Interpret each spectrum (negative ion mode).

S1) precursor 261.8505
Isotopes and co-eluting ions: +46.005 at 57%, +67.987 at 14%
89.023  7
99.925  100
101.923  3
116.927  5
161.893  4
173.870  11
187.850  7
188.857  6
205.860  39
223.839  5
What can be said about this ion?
Reads as inorganic or metal-containing ion. Retention 117 s. CE 40.

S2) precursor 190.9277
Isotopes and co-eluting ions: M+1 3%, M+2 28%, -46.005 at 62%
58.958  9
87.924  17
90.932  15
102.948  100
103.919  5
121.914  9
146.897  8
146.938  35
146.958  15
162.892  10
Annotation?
Reads as inorganic or metal-containing ion. Retention 117 s. CE 40.

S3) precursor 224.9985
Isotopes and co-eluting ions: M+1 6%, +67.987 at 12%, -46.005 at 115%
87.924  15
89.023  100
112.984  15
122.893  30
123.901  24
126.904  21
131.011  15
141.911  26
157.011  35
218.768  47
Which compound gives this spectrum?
Reads as inorganic or metal-containing ion. Retention 118 s. CE 40.

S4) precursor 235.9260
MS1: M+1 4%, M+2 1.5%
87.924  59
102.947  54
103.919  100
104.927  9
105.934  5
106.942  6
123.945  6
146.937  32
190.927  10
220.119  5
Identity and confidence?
Reads as inorganic or metal-containing ion. Retention 118 s. CE 40.

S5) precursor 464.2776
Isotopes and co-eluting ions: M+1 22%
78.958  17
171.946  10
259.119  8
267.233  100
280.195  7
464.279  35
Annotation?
Likely the lipid LPE 17:1 (C22H44NO7P, [M-H]-). Retention 118 s. CE 40.
Peak formulas, by exact mass: 464.279 precursor | 267.233 C17H31O2- loss of C5H12NO5P | 78.958 O3P-

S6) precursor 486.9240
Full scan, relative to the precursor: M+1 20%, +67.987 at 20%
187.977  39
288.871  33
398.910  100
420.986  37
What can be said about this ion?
Reads as inorganic or metal-containing ion. Retention 119 s. CE 40.

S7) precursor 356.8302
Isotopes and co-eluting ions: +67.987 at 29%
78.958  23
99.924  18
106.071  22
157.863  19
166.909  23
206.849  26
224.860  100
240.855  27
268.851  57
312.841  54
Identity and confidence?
Reads as inorganic or metal-containing ion. Retention 119 s. CE 40.

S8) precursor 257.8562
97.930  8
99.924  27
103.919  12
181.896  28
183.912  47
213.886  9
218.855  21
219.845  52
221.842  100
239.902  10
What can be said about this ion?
Reads as inorganic or metal-containing ion. The spectrum may be mixed. Retention 119 s. CE 40.

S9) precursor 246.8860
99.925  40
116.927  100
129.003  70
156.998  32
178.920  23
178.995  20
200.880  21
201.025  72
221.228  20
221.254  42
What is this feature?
Reads as inorganic or metal-containing ion. This scan alone may not settle the call. The spectrum may be mixed. Retention 119 s. CE 40.

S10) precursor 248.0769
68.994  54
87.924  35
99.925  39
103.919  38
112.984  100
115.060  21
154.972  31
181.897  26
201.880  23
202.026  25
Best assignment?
Reads as inorganic or metal-containing ion. This scan alone may not settle the call. The spectrum may be mixed. Retention 119 s. CE 40.

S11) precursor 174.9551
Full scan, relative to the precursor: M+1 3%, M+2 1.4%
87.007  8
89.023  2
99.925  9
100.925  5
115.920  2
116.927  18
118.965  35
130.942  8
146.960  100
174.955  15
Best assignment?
Reads as inorganic or metal-containing ion. Retention 120 s. CE 40.

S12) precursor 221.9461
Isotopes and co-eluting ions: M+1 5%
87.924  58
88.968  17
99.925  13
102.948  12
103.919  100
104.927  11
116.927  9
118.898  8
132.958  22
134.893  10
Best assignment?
Reads as inorganic or metal-containing ion. Retention 120 s. CE 40.

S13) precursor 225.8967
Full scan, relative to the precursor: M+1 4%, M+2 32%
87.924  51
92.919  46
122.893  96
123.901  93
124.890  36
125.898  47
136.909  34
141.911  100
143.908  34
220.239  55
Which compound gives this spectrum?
Reads as inorganic or metal-containing ion. Retention 120 s. CE 40.

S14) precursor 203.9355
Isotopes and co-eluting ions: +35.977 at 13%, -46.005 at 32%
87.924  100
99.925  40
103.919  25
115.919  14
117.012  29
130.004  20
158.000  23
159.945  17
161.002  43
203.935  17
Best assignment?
Reads as inorganic or metal-containing ion. Retention 120 s. CE 40.

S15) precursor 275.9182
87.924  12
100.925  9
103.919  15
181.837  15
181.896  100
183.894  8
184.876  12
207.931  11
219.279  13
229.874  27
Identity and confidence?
Reads as inorganic or metal-containing ion. The spectrum may be mixed. Retention 120 s. CE 40.

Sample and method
Organism: Edwardsiella tarda
Instrument: Agilent 6470A
Run details: treatment: control (no arginine); strain: ATCC 15947; time: 5 h; medium: M9 minimal medium; material: Bacterial cells; chromatography: Normal phase; Agilent ZORBAX Eclipse Plus C18 (100 x 2.1 mm, 3.5 µm)
Dataset: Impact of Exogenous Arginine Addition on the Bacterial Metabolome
